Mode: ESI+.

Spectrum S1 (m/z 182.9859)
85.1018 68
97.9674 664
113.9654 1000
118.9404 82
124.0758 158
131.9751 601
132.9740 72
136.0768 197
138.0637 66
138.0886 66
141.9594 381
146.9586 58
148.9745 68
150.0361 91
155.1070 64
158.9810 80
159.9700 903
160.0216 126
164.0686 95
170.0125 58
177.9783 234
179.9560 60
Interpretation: Likely inorganic or metal-containing ion. Retention time: 0.8 min.

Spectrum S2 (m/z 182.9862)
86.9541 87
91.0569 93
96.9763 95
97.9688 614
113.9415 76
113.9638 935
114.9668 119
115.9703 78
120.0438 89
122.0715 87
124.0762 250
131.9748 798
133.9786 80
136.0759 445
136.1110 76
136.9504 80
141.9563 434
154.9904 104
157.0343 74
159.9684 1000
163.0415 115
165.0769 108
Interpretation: Likely inorganic or metal-containing ion. Retention time: 0.8 min.

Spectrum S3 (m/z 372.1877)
84.0821 117
89.0591 101 "C4H9O2+"
103.0400 1000 "C4H7O3+"
103.0751 180 "C5H11O2+"
104.0424 139
107.0781 65
110.0679 60
129.0545 82 "C6H9O3+"
133.0851 133
146.0606 96 "C9H8NO+"
147.0659 114 "C6H11O4+"
147.1017 94 "C7H15O3+"
163.0963 177 "C7H15O4+"
207.1219 71
221.1261 60
235.1222 117 "C13H17NO3+•"
251.1517 130
255.1374 69
279.1482 131
309.1558 274 "C13H25O8+ (CH5NO2 lost)"
355.1604 118 "C14H27O10+ (NH3 lost)"
370.2099 92
Interpretation: Best ion formula, uncertain: C14H30NO10+. Retention time: 0.6 min.
Possible structures for C14H26O10 [M+NH4]+ (probability): 15% O=C(O)OCCCOCCOCCOCCOCCCOC(=O)O; 85% not listed

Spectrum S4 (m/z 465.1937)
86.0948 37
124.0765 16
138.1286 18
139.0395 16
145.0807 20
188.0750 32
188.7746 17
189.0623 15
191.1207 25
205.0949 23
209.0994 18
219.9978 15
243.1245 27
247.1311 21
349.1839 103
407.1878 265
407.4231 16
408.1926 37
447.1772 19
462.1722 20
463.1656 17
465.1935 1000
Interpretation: Fragments with one fitting formula: 138.1286 C9H16N+, 124.0765 C7H10NO+. Retention time: 0.7 min.

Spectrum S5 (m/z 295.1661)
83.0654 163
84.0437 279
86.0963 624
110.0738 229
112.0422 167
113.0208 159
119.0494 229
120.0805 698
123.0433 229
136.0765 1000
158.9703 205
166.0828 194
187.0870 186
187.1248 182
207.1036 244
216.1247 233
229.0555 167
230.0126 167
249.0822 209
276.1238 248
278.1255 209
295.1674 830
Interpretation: Ion C15H23N2O4+, likely [M+H]+ of C15H22N2O4; structure open. Retention time: 0.7 min.

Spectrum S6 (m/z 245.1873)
86.0970 1000 "C5H12N+ (C7H13NO3 lost)"
95.0868 48 "C7H11+ (C5H14N2O3 lost)"
98.9768 44
99.0995 51
107.0499 46 "C7H7O+ (C5H18N2O2 lost)"
112.0507 47
120.0811 82 "C8H10N+ (C4H15NO3 lost)"
132.0810 47 "C9H10N+ (C3H15NO3 lost)"
132.1006 124
134.0593 51
141.0009 63
142.0564 46
147.1150 90
156.0603 44
172.0482 47
172.1117 46
199.1192 60
210.1247 46
215.0528 54
228.1061 50
242.0880 55
245.1856 153 "precursor"
Interpretation: Composition C12H25N2O3+; not identified further. A better scan would help confirm this. Retention time: 0.6 min.

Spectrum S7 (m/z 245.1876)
84.0819 295 "C5H10N+ (C7H15NO3 lost)"
86.0963 1000 "C5H12N+ (C7H13NO3 lost)"
94.0685 84
101.0255 78
112.0499 152
121.0845 69
123.0829 86
127.0509 69 "C5H7N2O2+ (C7H18O lost)"
130.0957 126
139.1132 76 "C9H15O+ (C3H10N2O2 lost)"
147.0762 69 "C5H11N2O3+ (C7H14 lost)"
152.0631 72
168.0856 78
185.1136 69
188.1068 114
209.1052 88
213.0599 76
214.1333 69
217.0542 76
227.0808 112
230.1298 76
245.1878 257 "precursor"
Interpretation: Best ion formula, uncertain: C12H25N2O3+. Retention time: 0.6 min.

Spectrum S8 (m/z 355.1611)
87.0437 49 "C4H7O2+"
89.0604 47 "C4H9O2+"
103.0389 1000 "C4H7O3+"
103.0749 151 "C5H11O2+"
110.0753 34
121.0840 39
133.0863 64 "C6H13O3+"
147.0653 134 "C6H11O4+"
147.1057 39
163.0987 47
166.0580 36
191.0921 51 "C8H15O5+ (C6H12O5 lost)"
207.1216 110
219.1232 39
235.1161 66
308.1492 40
309.1557 44 "C13H25O8+ (CH2O2 lost)"
336.1469 41
337.1531 33
341.1756 41
353.1601 73
355.1581 152 "precursor"
Interpretation: Ion C14H27O10+, likely [M+H]+ of C14H26O10; structure open. Retention time: 0.6 min.
Possible structures for C14H26O10 [M+H]+ (probability): 20% O=C(O)OCCCOCCOCCOCCOCCCOC(=O)O; 6% COCCOC(=O)OCCOC(C)COCCOC(=O)OCCO; 6% CC(O)COC(=O)OCCOC(C)COCCOC(=O)OCCO; 68% not listed

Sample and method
Species: Homo sapiens
MS platform: maXis
Sample: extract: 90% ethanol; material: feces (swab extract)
Dataset: AMG 500 09202016
MassIVE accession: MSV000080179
